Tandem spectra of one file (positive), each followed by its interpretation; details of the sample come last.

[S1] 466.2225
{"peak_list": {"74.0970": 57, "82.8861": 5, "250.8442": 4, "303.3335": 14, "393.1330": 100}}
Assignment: Ion formula probably C27H32NO6+. tR 10.2 min.
Peak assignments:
- 393.1330 C23H21O6+

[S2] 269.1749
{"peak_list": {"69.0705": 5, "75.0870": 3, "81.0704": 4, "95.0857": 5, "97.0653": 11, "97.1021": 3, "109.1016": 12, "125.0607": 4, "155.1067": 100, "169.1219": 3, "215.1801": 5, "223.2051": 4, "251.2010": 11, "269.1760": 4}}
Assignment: Likely formula C15H24O4 ([M+H]+, ion C15H25O4+). tR 10.1 min.
Peak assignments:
- 69.0705 C5H9+
- 95.0857 C7H11+
- 97.0653 C6H9O+
- 109.1016 C8H13+
- 125.0607 C7H9O2+
- 155.1067 C9H15O2+
- 269.1760 precursor

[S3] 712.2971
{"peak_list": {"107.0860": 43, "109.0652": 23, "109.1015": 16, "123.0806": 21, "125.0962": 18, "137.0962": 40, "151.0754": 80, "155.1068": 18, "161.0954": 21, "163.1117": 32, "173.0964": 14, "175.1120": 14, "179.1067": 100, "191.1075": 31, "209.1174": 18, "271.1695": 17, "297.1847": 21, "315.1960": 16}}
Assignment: Ion formula probably C37H46NO13+. tR 10.1 min.
Ranked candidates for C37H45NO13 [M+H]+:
- 3-hydroxyrifamycin S, COC1C=COC2(C)Oc3c(C)c(O)c4c(c3C2=O)C(=O)C(=O)C(=C4O)NC(=O)C(C)=CC=CC(C)C(O)C(C)C(O)C(C)C(OC(C)=O)C1C 10%
- something else 90%
Peak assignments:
- 107.0860 C8H11+
- 109.0652 C7H9O+
- 109.1015 C8H13+
- 123.0806 C8H11O+
- 125.0962 C8H13O+
- 137.0962 C9H13O+
- 151.0754 C9H11O2+
- 155.1068 C9H15O2+
- 161.0954 C11H13O+
- 163.1117 C11H15O+
- 173.0964 C12H13O+
- 175.1120 C12H15O+
- 179.1067 C11H15O2+
- 191.1075 C12H15O2+
- 209.1174 C12H17O3+
- 271.1695 C18H23O2+
- 297.1847 C20H25O2+
- 315.1960 C20H27O3+

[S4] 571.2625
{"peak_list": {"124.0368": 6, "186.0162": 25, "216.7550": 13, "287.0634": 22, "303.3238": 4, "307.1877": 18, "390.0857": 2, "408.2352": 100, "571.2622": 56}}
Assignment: Likely Antimycin A, CCCCCCC1C(=O)OC(C)C(NC(=O)c2cccc(NC=O)c2O)C(=O)OC(C)C1OC(=O)CC(C)C or a close isomer (C28H40N2O9, [M+Na]+). Class: Benzene and substituted derivatives. tR 10.0 min.
Ranked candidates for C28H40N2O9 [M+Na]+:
- Antimycin A, CCCCCCC1C(=O)OC(C)C(NC(=O)c2cccc(NC=O)c2O)C(=O)OC(C)C1OC(=O)CC(C)C 35%
- Antimycin A1a, CCCCCCC1C(=O)OC(C)C(NC(=O)c2cccc(NC=O)c2O)C(=O)OC(C)C1OC(=O)C(C)CC 16%
- CCCCCCC(=O)OC1C(C)OC(=O)C(NC(=O)c2cccc(NC=O)c2O)C(C)OC(=O)C1CCCC 10%
- Antimycin A13, CCCCC1C(=O)OC(C)C(NC(=O)c2cccc(NC=O)c2O)C(=O)OC(C)C1OC(=O)CCC(C)CC 7%
- something else 32%
Peak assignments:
- 124.0368 C4H7NNaO2+
- 186.0162 C8H5NNaO3+
- 287.0634 C12H12N2NaO5+
- 408.2352 C20H35NNaO6+
- 571.2622 precursor

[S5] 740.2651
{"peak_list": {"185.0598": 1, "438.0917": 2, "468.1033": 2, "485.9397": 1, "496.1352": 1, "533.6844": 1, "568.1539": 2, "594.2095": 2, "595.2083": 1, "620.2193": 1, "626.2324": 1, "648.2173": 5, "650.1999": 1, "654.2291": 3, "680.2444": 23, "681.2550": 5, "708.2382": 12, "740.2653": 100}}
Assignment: Neutral losses: CH4O to 708.2382, C2H4O2 to 680.2444. No confident formula. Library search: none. tR 10.0 min.

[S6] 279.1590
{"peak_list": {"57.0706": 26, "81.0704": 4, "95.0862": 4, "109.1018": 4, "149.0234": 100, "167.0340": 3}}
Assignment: Tentatively Dibutyl phthalate, CCCCOC(=O)c1ccccc1C(=O)OCCCC or a related isomer (C16H22O4, [M+H]+). Class: Benzene and substituted derivatives. tR 10.3 min.
Ranked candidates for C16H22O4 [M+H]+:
- Dibutyl phthalate, CCCCOC(=O)c1ccccc1C(=O)OCCCC 66%
- Diisobutyl phthalate, CC(C)COC(=O)c1ccccc1C(=O)OCC(C)C 8%
- something else 26%
Peak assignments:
- 57.0706 C4H9+
- 95.0862 C7H11+
- 149.0234 C8H5O3+

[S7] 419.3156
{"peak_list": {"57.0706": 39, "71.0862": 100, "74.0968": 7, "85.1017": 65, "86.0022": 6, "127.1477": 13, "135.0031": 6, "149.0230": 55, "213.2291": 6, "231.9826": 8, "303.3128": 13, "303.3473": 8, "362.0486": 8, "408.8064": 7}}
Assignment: Likely formula C26H42O4 ([M+H]+, ion C26H43O4+). Class: Benzene and substituted derivatives. tR 10.3 min.
Ranked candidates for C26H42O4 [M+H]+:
- Diisononyl phthalate, CC(C)CCCCCCOC(=O)c1ccccc1C(=O)OCCCCCCC(C)C 30%
- Bis(3,5,5-trimethylhexyl) phthalate, CC(CCOC(=O)c1ccccc1C(=O)OCCC(C)CC(C)(C)C)CC(C)(C)C 5%
- bis(2,4-dimethylheptyl) benzene-1,2-dicarboxylate, CCCC(C)CC(C)COC(=O)c1ccccc1C(=O)OCC(C)CC(C)CCC 3%
- something else 62%
Peak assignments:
- 57.0706 C4H9+
- 71.0862 C5H11+
- 85.1017 C6H13+
- 127.1477 C9H19+
- 149.0230 C8H5O3+

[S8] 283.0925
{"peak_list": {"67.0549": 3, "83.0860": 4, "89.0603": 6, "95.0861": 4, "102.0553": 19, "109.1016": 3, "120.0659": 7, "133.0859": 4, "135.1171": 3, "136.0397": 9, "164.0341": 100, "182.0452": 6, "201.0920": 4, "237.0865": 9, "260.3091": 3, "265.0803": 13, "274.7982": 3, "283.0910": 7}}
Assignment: Tentatively N-(3-formamido-2-hydroxybenzoyl)-l-threonine, CC(O)C(NC(=O)c1cccc(NC=O)c1O)C(=O)O or a related isomer (C12H14N2O6, [M+H]+). Class: Benzene and substituted derivatives. tR 9.9 min.
Ranked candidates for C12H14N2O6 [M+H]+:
- N-(3-formamido-2-hydroxybenzoyl)-l-threonine, CC(O)C(NC(=O)c1cccc(NC=O)c1O)C(=O)O 29%
- COC(=O)C(CO)NC(=O)c1cccc(NC=O)c1O 11%
- CC(OC(=O)c1cccc(NC=O)c1O)C(N)C(=O)O (in silico) 4%
- something else 56%
Peak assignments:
- 89.0603 C4H9O2+
- 95.0861 C7H11+
- 102.0553 C4H8NO2+
- 120.0659 C4H10NO3+
- 136.0397 C7H6NO2+
- 164.0341 C8H6NO3+
- 182.0452 C8H8NO4+
- 237.0865 C11H13N2O4+
- 283.0910 precursor

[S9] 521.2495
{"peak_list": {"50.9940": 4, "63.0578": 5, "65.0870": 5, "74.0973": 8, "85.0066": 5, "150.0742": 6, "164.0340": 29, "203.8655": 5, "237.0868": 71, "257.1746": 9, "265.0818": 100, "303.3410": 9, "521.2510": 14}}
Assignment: [M+H]+ of C26H36N2O9; best candidate, uncertain: Antimycin A3, CCCCC1C(=O)OC(C)C(NC(=O)c2cccc(NC=O)c2O)C(=O)OC(C)C1OC(=O)CC(C)C. Class: Benzene and substituted derivatives. tR 10.2 min.
Ranked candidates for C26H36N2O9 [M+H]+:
- Antimycin A3, CCCCC1C(=O)OC(C)C(NC(=O)c2cccc(NC=O)c2O)C(=O)OC(C)C1OC(=O)CC(C)C 50%
- Antimycin A3a 2'R-epimer, CCCCC1C(=O)OC(C)C(NC(=O)c2cccc(NC=O)c2O)C(=O)OC(C)C1OC(=O)C(C)CC 20%
- CCCCC1C(=O)OC(C)C(NC(=O)c2ccc(NC=O)c(O)c2)C(=O)OC(C)C1OC(=O)C(C)(C)C 4%
- CCCCC1C(=O)OC(C)C(NC(=O)c2cccc(NC=O)c2O)C(=O)OC(C)C1C(=O)OCC(C)C 4%
- something else 22%
Peak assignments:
- 74.0973 C4H12N+
- 164.0340 C8H6NO3+
- 237.0868 C11H13N2O4+
- 257.1746 C14H25O4+
- 265.0818 C12H13N2O5+
- 521.2510 precursor

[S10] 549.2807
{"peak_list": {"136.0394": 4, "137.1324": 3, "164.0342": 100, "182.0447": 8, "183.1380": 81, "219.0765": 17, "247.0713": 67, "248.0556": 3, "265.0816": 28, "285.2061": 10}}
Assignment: Tentatively Antimycin A, CCCCCCC1C(=O)OC(C)C(NC(=O)c2cccc(NC=O)c2O)C(=O)OC(C)C1OC(=O)CC(C)C or a related isomer (C28H40N2O9, [M+H]+). Class: Benzene and substituted derivatives. tR 10.0 min.
Peak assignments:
- 164.0342 C8H6NO3+
- 182.0447 C8H8NO4+
- 183.1380 C11H19O2+
- 219.0765 C11H11N2O3+
- 247.0713 C12H11N2O4+
- 265.0816 C12H13N2O5+
- 285.2061 C16H29O4+

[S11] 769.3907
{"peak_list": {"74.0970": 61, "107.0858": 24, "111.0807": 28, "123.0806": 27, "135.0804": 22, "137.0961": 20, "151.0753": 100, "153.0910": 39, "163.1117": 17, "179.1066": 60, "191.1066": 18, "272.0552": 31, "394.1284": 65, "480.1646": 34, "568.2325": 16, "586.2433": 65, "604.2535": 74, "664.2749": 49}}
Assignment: Tentatively CCCNCc1c2c(O)c3c(O)c(C)c4c(c3c1O)C(=O)C(C)(OC=CC(OC)C(C)C(OC(C)=O)C(C)C(O)C(C)C(O)C(C)C=CC=C(C)C(=O)N2)O4 or a related isomer (C41H56N2O12, [M+H]+). A better scan would help confirm this. tR 10.0 min.
Ranked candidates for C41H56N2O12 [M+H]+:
- CCN(CC)C(=O)COc1cc2c(O)c3c(O)c(C)c4c(c13)C(=O)C(C)(OC=CC(OC)C(C)C(O)C(C)C(O)C(C)C(O)C(C)C=CC=C(C)C(=O)N2)O4 21%
- CCCNCc1c2c(O)c3c(O)c(C)c4c(c3c1O)C(=O)C(C)(OC=CC(OC)C(C)C(OC(C)=O)C(C)C(O)C(C)C(O)C(C)C=CC=C(C)C(=O)N2)O4 5%
- something else 74%
Peak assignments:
- 74.0970 C4H12N+
- 107.0858 C8H11+
- 111.0807 C7H11O+
- 123.0806 C8H11O+
- 135.0804 C9H11O+
- 137.0961 C9H13O+
- 151.0753 C9H11O2+
- 153.0910 C9H13O2+
- 163.1117 C11H15O+
- 179.1066 C11H15O2+
- 191.1066 C12H15O2+
- 272.0552 C14H10NO5+
- 394.1284 C22H20NO6+
- 480.1646 C26H26NO8+
- 568.2325 C31H36O10+•
- 604.2535 C31H40O12+•

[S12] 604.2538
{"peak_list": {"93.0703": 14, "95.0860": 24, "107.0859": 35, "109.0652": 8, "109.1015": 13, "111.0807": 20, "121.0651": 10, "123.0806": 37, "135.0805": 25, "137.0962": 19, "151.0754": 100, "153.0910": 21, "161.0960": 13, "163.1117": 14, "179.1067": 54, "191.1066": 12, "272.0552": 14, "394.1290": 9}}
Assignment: Ion formula probably C34H38NO9+. tR 10.0 min.
Ranked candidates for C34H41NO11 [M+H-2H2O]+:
- Demethyl-desacetyl-rifamycin S, CC1=CC=CC(C)C(O)C(C)C(O)C(C)C(O)C(C)C(O)C=COC2(C)Oc3c(C)c(O)c4c(c3C2=O)C(=O)C=C(NC1=O)C4=O 10%
- something else 90%
Peak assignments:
- 93.0703 C7H9+
- 95.0860 C7H11+
- 107.0859 C8H11+
- 109.0652 C7H9O+
- 109.1015 C8H13+
- 111.0807 C7H11O+
- 121.0651 C8H9O+
- 123.0806 C8H11O+
- 135.0805 C9H11O+
- 137.0962 C9H13O+
- 151.0754 C9H11O2+
- 153.0910 C9H13O2+
- 161.0960 C11H13O+
- 163.1117 C11H15O+
- 179.1067 C11H15O2+
- 191.1066 C12H15O2+
- 272.0552 C14H10NO5+
- 394.1290 C22H20NO6+

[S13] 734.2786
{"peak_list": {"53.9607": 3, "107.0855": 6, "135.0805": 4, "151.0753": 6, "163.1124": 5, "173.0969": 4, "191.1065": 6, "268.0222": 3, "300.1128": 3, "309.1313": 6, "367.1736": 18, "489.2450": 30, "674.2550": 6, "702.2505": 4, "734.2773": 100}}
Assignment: Fragments with one fitting formula: 163.1124 C11H15O+, 135.0805 C9H11O+, 107.0855 C8H11+. No confident formula. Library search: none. tR 10.1 min.

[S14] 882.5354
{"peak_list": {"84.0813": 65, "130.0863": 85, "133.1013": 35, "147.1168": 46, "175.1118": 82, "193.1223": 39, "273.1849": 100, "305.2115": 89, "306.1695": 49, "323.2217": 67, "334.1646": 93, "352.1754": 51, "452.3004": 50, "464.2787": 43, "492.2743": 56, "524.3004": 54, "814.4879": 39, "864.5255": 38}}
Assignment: Ion formula probably C50H76NO12+. tR 10.3 min.
Peak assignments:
- 84.0813 C5H10N+
- 130.0863 C6H12NO2+
- 133.1013 C10H13+
- 147.1168 C11H15+
- 175.1118 C12H15O+
- 193.1223 C12H17O2+
- 273.1849 C18H25O2+
- 305.2115 C19H29O3+
- 306.1695 C17H24NO4+
- 323.2217 C19H31O4+
- 334.1646 C18H24NO5+
- 352.1754 C18H26NO6+
- 452.3004 C25H42NO6+
- 464.2787 C29H38NO4+
- 492.2743 C30H38NO5+
- 524.3004 C31H42NO6+
- 814.4879 C49H68NO9+
- 864.5255 C50H74NO11+

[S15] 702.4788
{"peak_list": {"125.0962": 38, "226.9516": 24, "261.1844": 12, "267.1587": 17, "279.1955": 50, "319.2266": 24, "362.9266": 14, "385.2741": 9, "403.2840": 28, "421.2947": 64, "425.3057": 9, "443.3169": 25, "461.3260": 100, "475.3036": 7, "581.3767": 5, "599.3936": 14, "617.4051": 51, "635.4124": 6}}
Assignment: The ion is C37H68NO11+. Class: Fatty Acyls. tR 10.3 min.
Peak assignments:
- 125.0962 C8H13O+
- 261.1844 C17H25O2+
- 267.1587 C15H23O4+
- 279.1955 C17H27O3+
- 319.2266 C20H31O3+
- 385.2741 C25H37O3+
- 421.2947 C25H41O5+
- 599.3936 C36H55O7+
- 617.4051 C36H57O8+

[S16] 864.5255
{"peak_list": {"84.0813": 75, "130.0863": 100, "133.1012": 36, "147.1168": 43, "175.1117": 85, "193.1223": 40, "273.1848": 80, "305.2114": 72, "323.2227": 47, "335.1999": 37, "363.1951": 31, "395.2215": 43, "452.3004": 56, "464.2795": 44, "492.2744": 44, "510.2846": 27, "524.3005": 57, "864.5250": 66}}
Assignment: Fragments with one fitting formula: 147.1168 C11H15+, 133.1012 C10H13+, 130.0863 C6H12NO2+, 84.0813 C5H10N+. Often a marker: 84.0813 (lysine or pipecolate immonium); isomers are possible. No confident formula. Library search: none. tR 10.3 min.

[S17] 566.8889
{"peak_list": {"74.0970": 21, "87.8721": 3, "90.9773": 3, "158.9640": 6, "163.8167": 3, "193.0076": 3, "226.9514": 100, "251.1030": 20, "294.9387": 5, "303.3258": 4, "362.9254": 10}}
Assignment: Reads as inorganic or metal-containing ion. tR 10.2 min.

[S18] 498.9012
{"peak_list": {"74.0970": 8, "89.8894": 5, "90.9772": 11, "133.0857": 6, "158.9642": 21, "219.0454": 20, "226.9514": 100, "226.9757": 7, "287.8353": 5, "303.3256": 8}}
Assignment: Reads as inorganic or metal-containing ion. tR 10.1 min.

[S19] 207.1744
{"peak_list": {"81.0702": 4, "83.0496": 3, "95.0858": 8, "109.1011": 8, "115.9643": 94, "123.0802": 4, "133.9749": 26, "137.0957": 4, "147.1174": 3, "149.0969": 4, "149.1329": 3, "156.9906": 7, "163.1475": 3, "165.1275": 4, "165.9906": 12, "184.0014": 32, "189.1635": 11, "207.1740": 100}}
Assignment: The ion is C14H23O+. A better scan would help confirm this. Some main peaks are unassigned, so the spectrum may be mixed. tR 10.1 min.

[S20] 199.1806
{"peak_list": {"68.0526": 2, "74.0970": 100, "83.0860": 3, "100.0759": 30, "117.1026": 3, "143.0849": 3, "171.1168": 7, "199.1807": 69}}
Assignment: Tentatively 3-cyclohexyl-1,1-diethylurea, CCN(CC)C(=O)NC1CCCCC1 or a related isomer (C11H22N2O, [M+H]+). Class: Organic carbonic acids and derivatives. tR 10.1 min.
Ranked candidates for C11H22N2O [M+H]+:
- 3-cyclohexyl-1,1-diethylurea, CCN(CC)C(=O)NC1CCCCC1 31%
- something else 69%
Peak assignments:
- 74.0970 C4H12N+
- 100.0759 C5H10NO+
- 199.1807 precursor

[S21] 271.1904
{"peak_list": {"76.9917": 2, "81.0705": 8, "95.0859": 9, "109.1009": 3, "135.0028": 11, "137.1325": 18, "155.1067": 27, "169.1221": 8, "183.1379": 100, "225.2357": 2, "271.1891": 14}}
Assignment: Likely formula C15H26O4 ([M+H]+, ion C15H27O4+). tR 10.2 min.
Peak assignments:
- 81.0705 C6H9+
- 95.0859 C7H11+
- 137.1325 C10H17+
- 155.1067 C9H15O2+
- 169.1221 C10H17O2+
- 183.1379 C11H19O2+
- 271.1891 precursor

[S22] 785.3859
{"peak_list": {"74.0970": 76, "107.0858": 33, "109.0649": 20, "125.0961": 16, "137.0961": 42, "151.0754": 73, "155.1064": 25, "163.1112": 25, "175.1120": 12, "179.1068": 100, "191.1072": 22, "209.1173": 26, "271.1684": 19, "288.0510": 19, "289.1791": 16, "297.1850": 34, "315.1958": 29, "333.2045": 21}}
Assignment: Ion formula probably C41H57N2O13+. tR 10.1 min.
Peak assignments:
- 74.0970 C4H12N+
- 107.0858 C8H11+
- 109.0649 C7H9O+
- 125.0961 C8H13O+
- 137.0961 C9H13O+
- 151.0754 C9H11O2+
- 155.1064 C9H15O2+
- 163.1112 C11H15O+
- 175.1120 C12H15O+
- 179.1068 C11H15O2+
- 191.1072 C12H15O2+
- 209.1173 C12H17O3+
- 288.0510 C14H10NO6+
- 297.1850 C20H25O2+
- 315.1958 C20H27O3+

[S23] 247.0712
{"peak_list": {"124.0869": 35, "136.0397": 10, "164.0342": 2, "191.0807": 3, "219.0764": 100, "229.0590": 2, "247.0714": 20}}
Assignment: Ion formula probably C12H11N2O4+. tR 10.0 min.
Peak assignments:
- 136.0397 C7H6NO2+
- 219.0764 C11H11N2O3+
- 247.0714 precursor

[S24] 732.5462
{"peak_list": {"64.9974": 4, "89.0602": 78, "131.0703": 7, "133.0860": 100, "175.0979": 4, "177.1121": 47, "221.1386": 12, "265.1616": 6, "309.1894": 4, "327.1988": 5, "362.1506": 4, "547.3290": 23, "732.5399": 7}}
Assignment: Likely formula C36H74O13 ([M+NH4]+, ion C36H78NO13+). Class: Organooxygen compounds. tR 10.3 min.
Ranked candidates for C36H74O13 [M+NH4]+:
- CCCCCCCCCCCCOCCOCCOCCOCCOCCOCCOCCOCCOCCOCCOCCOCCO 24%
- CCCCCCCCCCC(C)OCCOCCOCCOCCOCCOCCOCCOCCOCCOCCOCCOCCO (in silico) 4%
- something else 72%
Peak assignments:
- 89.0602 C4H9O2+
- 131.0703 C6H11O3+
- 133.0860 C6H13O3+
- 177.1121 C8H17O4+
- 221.1386 C10H21O5+
- 732.5399 precursor

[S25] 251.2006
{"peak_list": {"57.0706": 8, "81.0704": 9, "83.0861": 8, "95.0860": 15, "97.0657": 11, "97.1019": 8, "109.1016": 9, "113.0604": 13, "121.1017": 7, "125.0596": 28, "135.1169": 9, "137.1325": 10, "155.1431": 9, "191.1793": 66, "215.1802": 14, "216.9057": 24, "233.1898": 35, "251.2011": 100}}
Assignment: [M+H]+ of C16H26O2; best candidate, uncertain: Sclareolide, CC1(C)CCCC2(C)C1CCC1(C)OC(=O)CC12. Class: Naphthofurans. tR 10.2 min.
Ranked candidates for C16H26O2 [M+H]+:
- Sclareolide, CC1(C)CCCC2(C)C1CCC1(C)OC(=O)CC12 59%
- CC1CCC2C(C)(C)CCCC23OC(=O)CC13C 7%
- CC1CC2C(C)(C)CCCC2(C)C2CC(=O)OC12 6%
- CC1CCC2C(C)(C)CCCC23CC(=O)OC13C 5%
- CC1CCCC2(C)C1CCC(C)C21CCC(=O)O1 3%
- something else 20%
Peak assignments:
- 57.0706 C4H9+
- 81.0704 C6H9+
- 83.0861 C6H11+
- 95.0860 C7H11+
- 97.0657 C6H9O+
- 97.1019 C7H13+
- 109.1016 C8H13+
- 113.0604 C6H9O2+
- 121.1017 C9H13+
- 125.0596 C7H9O2+
- 135.1169 C10H15+
- 137.1325 C10H17+
- 155.1431 C10H19O+
- 191.1793 C14H23+
- 215.1802 C16H23+
- 233.1898 C16H25O+
- 251.2011 precursor

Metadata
Mass spectrometer: Q Exactive HF
Preparation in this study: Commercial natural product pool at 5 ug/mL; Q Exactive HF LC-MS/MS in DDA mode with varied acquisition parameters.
Sample: dose: 5 ug/mL; method: DDA, NCE 20; material: commercial natural products pool
Study: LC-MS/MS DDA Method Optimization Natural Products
Tags: Natural compounds, Parameters, DDA
